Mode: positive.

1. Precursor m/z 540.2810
116.070 -- 23.91 C5H10NO2+
120.080 -- 100.00
136.077 -- 56.79
147.113 -- 20.67 C6H15N2O2+
157.134 -- 32.57 C8H17N2O+
173.094 -- 25.59 C10H11N3+•
233.165 -- 34.91 C14H21N2O+
263.103 -- 22.08 C13H15N2O4+
280.130 -- 22.29 C15H20O5+•
304.121 -- 21.15 C19H16N2O2+•
What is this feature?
Ion formula probably C28H38N5O6+. (p = 0.54). Observed at 207 s.

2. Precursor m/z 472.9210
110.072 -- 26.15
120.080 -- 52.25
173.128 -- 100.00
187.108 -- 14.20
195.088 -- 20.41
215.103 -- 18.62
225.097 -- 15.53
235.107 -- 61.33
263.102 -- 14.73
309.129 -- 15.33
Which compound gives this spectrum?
By mass alone: 173.128 C8H17N2O2+, 120.080 C8H10N+, 110.072 C5H8N3+. Possible markers: 120.080 (phenylalanine immonium), 110.072 (histidine immonium). Observed at 212 s.

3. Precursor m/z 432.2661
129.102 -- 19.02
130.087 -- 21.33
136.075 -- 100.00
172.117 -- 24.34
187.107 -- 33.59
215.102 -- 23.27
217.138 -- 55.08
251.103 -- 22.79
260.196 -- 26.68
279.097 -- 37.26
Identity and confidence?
Unknown. Observed at 206 s.

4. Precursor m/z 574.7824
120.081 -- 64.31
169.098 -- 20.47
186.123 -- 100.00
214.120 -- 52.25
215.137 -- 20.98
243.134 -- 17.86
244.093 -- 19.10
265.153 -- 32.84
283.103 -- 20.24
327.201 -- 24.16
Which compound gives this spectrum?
By mass alone: 120.081 C8H10N+. Possible markers: 120.081 (phenylalanine immonium). Observed at 209 s.

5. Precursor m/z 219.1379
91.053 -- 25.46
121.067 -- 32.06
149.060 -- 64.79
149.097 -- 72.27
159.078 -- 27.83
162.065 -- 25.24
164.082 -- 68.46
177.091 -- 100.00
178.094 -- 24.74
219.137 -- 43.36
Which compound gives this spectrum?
Composition C14H19O2+; not identified further. Observed at 209 s.

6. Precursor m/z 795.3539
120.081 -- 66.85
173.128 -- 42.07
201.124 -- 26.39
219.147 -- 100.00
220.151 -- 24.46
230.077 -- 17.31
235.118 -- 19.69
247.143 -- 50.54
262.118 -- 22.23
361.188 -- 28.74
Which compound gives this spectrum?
By mass alone: 120.081 C8H10N+. Possible markers: 120.081 (phenylalanine immonium). Observed at 215 s.

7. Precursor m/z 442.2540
86.098 -- 15.03
116.071 -- 46.75 C5H10NO2+
183.149 -- 27.17 C10H19N2O+
200.128 -- 100.00 C10H18NO3+
201.130 -- 13.71
211.143 -- 21.18 C11H19N2O2+
215.140 -- 23.93 C10H19N2O3+
228.122 -- 50.78 C11H18NO4+
229.154 -- 15.15 C11H21N2O3+
318.157 -- 62.06
Annotation?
Ion formula probably C21H36N3O7+. This scan alone may not settle the call. (p = 0.70). Observed at 216 s.
Possible structures for C21H35N3O7 [M+H]+ (probability): 13% COC(=O)CCC(=O)NC(CC(C)C)C(=O)NC(C(=O)N1CCCC1C(=O)O)C(C)C | 87% other

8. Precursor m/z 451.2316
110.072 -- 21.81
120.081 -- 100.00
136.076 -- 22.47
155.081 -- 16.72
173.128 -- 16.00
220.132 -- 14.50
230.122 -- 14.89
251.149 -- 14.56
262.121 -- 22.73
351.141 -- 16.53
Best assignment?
By mass alone: 173.128 C8H17N2O2+, 155.081 C7H11N2O2+, 136.076 C8H10NO+, 120.081 C8H10N+, 110.072 C5H8N3+. Possible markers: 136.076 (tyrosine immonium), 120.081 (phenylalanine immonium), 110.072 (histidine immonium). Observed at 208 s.

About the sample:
Source: Mus musculus
Acquired on: impact
Method: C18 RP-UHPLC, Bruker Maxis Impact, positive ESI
Extract: methanol-water (1:1)
Material: caecum tissue
Health: healthy
Study: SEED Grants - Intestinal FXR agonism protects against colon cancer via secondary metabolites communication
